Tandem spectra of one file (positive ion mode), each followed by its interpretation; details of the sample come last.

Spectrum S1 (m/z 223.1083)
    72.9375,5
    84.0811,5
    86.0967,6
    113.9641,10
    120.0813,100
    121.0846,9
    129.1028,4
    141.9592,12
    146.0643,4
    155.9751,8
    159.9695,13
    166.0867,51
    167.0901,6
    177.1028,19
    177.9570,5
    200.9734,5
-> [M+H]+ of C11H14N2O3; probably Glycyl-phenylalanine, NCC(=O)NC(Cc1ccccc1)C(=O)O or a near isomer. It comes off at 1.0 min.
Possible structures for C11H14N2O3 [M+H]+ (probability): Glycyl-phenylalanine, NCC(=O)NC(Cc1ccccc1)C(=O)O: 87%; not listed: 13%

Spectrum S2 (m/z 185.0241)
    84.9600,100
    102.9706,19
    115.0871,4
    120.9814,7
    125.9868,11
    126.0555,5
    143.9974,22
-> Likely calcium adduct ion: CaC5H9N2O3+. It comes off at 1.1 min.

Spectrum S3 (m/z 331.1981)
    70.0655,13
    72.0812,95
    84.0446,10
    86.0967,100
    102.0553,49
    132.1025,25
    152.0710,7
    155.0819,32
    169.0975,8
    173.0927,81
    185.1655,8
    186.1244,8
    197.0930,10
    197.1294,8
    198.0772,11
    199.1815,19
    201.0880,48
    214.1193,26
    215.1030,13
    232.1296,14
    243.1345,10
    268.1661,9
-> Ion C14H27N4O5+, likely [M+H]+ of C14H26N4O5; structure open. It comes off at 1.2 min.

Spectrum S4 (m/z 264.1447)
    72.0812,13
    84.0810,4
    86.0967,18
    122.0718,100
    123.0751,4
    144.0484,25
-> Best ion formula, uncertain: C11H22NO6+. This spectrum alone may not be enough to confirm it. It comes off at 0.9 min.

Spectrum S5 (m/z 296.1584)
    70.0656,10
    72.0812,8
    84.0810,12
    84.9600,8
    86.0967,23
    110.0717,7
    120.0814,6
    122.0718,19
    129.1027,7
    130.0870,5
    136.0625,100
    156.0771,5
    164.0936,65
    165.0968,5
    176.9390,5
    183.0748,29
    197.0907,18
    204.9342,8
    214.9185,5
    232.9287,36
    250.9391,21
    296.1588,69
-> Ion C12H23N3NaO4+, likely [M+Na]+ of C12H23N3O4; structure open. This ion alone may not settle the call. It comes off at 1.1 min.

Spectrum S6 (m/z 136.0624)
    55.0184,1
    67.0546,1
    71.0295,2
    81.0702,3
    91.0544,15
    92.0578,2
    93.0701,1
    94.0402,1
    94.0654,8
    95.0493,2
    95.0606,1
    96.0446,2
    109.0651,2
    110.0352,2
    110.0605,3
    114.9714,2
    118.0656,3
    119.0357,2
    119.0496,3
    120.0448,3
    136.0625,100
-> Best ion formula, uncertain: C5H6N5+. It comes off at 1.0 min.

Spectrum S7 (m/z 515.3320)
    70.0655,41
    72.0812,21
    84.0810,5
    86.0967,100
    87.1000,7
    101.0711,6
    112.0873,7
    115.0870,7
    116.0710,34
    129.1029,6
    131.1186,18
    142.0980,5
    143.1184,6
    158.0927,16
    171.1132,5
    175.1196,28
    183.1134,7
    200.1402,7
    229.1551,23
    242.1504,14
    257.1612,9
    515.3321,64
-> Best ion formula, uncertain: C22H43N8O6+. It comes off at 1.0 min.

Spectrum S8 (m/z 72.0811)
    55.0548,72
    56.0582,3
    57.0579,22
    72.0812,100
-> Best ion formula, uncertain: C4H10N+. It comes off at 1.2 min.

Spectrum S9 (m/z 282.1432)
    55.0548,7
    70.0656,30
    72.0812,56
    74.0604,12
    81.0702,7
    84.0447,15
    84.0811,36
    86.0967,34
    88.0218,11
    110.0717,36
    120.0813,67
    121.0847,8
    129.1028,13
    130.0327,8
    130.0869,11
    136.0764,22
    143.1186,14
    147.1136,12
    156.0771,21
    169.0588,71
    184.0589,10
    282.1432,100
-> Ion C11H21N3NaO4+, likely [M+Na]+ of C11H21N3O4; structure open. It comes off at 1.0 min.

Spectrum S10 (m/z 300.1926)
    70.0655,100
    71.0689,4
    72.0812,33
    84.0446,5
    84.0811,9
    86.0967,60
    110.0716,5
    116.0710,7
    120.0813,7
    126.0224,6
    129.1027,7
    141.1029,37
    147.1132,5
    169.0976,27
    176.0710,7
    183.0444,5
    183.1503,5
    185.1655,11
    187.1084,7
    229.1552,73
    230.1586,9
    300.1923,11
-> Tentatively Ala-Pro-Ile, CCC(C)C(NC(=O)C1CCCN1C(=O)C(C)N)C(=O)O or a related isomer (C14H25N3O4, [M+H]+). Likely class: Carboxylic acids and derivatives. It comes off at 1.2 min.
Possible structures for C14H25N3O4 [M+H]+ (probability): Ala-Pro-Ile, CCC(C)C(NC(=O)C1CCCN1C(=O)C(C)N)C(=O)O: 11%; Ala-Pro-Leu, CC(C)CC(NC(=O)C1CCCN1C(=O)C(C)N)C(=O)O: 5%; not listed: 84%

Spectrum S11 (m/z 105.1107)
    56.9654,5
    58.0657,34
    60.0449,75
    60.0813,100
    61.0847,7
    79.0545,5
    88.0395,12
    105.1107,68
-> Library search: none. Formula: undetermined. It comes off at 1.0 min.

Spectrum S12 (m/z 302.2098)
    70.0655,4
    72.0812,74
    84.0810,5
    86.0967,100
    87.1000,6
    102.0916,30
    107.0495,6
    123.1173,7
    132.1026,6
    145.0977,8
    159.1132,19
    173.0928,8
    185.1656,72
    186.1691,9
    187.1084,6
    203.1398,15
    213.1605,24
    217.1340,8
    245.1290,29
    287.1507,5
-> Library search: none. Formula: undetermined. By mass alone: 102.0916 C5H12NO+, 86.0967 C5H12N+, 72.0812 C4H10N+. It comes off at 1.0 min.

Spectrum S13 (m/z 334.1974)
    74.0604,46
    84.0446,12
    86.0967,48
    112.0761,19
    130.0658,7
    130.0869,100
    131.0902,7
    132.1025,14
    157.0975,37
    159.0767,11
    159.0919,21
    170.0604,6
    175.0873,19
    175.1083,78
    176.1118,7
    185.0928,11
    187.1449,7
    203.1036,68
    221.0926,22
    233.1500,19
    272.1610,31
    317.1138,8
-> Tentatively Thr-Thr-Leu, CC(C)CC(NC(=O)C(NC(=O)C(N)C(C)O)C(C)O)C(=O)O or a related isomer (C14H27N3O6, [M+H]+). It comes off at 1.1 min.
Possible structures for C14H27N3O6 [M+H]+ (probability): Thr-Thr-Leu, CC(C)CC(NC(=O)C(NC(=O)C(N)C(C)O)C(C)O)C(=O)O: 19%; Thr-Thr-Ile, CCC(C)C(NC(=O)C(NC(=O)C(N)C(C)O)C(C)O)C(=O)O: 7%; not listed: 74%

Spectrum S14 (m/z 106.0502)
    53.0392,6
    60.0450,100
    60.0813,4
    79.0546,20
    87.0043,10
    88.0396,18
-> [M+H]+ of C3H7NO3, probably SERINE, NC(CO)C(=O)O. Likely class: Carboxylic acids and derivatives. It comes off at 1.1 min.
Possible structures for C3H7NO3 [M+H]+ (probability): SERINE, NC(CO)C(=O)O: 85%; not listed: 15%

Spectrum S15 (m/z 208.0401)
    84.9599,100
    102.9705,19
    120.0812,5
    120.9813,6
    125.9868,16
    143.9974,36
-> Likely calcium adduct ion: CaC7H10N3O2+. It comes off at 1.2 min.

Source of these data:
Organism or sample type: Mus musculus
MS platform: Q-Exactive
Preparation in this study: Fecal extracts analysed on Vanquish UHPLC with Q Exactive MS, Kinetex C18 column (50x2 mm, 1.7 um); features detected with MZmine 4.2 and feature-based molecular networking.
Material: feces
Genotype: Apoe knockout
Project: ApoEKO IHC mousegut
Repository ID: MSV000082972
